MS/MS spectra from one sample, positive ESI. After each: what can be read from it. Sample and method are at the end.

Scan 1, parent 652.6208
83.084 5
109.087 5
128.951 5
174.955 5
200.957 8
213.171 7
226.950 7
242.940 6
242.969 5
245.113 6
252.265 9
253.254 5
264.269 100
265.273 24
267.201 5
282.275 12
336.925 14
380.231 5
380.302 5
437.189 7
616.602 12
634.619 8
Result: Mass differences fit 2 H2O to 616.602. Tentatively the lipid Cer 41:1;O3 (C41H81NO4, [M+H]+). It comes off at 6.4 min.

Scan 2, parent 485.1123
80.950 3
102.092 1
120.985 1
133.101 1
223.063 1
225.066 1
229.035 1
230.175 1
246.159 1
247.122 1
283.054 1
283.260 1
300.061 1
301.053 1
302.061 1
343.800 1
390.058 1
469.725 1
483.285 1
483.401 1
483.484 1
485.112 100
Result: Ion formula probably C23H21F3N2NaO3S+. This ion alone may not settle the call. It comes off at 6.8 min.

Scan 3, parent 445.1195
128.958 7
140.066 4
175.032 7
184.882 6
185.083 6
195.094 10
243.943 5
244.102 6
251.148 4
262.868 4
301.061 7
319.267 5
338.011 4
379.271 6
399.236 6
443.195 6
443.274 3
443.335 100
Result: Ion formula probably C23H20F3N2O2S+. This ion alone may not settle the call. Some main peaks are unassigned, so the spectrum may be mixed. It comes off at 6.8 min.

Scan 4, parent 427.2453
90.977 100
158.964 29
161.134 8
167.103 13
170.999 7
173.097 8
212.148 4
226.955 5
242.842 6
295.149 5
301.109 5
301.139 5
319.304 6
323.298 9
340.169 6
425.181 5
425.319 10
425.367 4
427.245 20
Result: Ion formula probably C24H36NaO5+. This scan alone may not settle the call. Some main peaks are unassigned, so the spectrum may be mixed. It comes off at 6.9 min.

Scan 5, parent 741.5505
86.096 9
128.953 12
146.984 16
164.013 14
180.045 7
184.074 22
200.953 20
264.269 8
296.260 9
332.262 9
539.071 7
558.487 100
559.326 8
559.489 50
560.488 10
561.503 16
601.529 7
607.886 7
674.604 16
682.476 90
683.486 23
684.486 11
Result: Mass differences fit C3H9N to 682.476. C39H79N2NaO7P+; most likely C39H79N2O7P as [M+Na]+. No structure assigned. It comes off at 6.6 min.

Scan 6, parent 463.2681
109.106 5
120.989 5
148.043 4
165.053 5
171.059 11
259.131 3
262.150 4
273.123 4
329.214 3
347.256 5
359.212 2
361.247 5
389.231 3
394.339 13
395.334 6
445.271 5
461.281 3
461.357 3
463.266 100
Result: Ion formula probably C24H40NaO7+. This scan alone may not settle the call. It comes off at 6.5 min.

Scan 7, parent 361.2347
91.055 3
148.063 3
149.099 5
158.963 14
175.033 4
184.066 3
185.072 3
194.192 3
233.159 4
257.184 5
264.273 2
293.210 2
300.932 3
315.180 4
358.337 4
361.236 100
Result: Ion formula probably C20H34NaO4+. This scan alone may not settle the call. It comes off at 6.4 min.

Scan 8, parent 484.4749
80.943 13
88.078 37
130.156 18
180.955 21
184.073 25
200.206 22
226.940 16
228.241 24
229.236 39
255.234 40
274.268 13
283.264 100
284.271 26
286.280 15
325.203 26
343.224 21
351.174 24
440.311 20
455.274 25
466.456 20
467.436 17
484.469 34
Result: Ion formula probably C30H62NO3+. This scan alone may not settle the call. Some main peaks are unassigned, so the spectrum may be mixed. It comes off at 6.6 min.

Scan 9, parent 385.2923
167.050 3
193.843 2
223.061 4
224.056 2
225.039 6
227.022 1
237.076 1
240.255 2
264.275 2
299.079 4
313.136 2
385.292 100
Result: Reads as siloxane background ion. This scan alone may not settle the call. It comes off at 6.6 min.

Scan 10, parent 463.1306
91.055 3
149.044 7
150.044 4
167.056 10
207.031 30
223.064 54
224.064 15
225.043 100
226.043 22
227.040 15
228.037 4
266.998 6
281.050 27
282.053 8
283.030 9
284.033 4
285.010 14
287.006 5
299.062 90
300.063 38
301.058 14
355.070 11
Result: No formula scored well. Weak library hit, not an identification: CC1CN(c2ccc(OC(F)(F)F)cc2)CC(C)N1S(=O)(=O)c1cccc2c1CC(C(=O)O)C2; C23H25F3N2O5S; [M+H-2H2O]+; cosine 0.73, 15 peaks. It comes off at 6.8 min.

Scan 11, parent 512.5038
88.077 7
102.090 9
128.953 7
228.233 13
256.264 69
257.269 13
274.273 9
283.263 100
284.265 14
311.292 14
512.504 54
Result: Ion formula probably C32H66NO3+. This scan alone may not settle the call. It comes off at 6.7 min.

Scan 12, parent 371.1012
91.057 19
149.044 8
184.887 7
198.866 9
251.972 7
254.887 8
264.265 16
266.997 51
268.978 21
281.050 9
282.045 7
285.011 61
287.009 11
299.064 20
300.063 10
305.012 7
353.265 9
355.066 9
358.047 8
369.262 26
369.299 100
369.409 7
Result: Reads as siloxane background ion. This scan alone may not settle the call. It comes off at 6.8 min.

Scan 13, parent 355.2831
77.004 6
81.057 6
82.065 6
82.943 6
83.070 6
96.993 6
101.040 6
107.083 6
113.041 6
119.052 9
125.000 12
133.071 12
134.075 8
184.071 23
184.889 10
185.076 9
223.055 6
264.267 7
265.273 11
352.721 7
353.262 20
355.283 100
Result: By mass alone: 82.065 C5H8N+. No formula scored well. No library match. It comes off at 6.7 min.

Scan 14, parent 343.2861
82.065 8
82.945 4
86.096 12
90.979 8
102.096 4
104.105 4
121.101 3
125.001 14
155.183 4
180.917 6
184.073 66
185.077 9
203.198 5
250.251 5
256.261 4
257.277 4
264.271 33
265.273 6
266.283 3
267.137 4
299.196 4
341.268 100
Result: By mass alone: 86.096 C5H12N+, 82.065 C5H8N+. No formula scored well. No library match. It comes off at 6.6 min.

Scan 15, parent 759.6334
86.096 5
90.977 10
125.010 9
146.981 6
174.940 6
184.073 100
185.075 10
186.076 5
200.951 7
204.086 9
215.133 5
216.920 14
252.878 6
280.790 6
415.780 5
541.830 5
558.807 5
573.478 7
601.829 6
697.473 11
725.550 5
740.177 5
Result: Tentatively the lipid SM 38:1;O2 (C43H87N2O6P, [M+H]+). It comes off at 6.4 min.

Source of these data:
MS platform: maXis
Run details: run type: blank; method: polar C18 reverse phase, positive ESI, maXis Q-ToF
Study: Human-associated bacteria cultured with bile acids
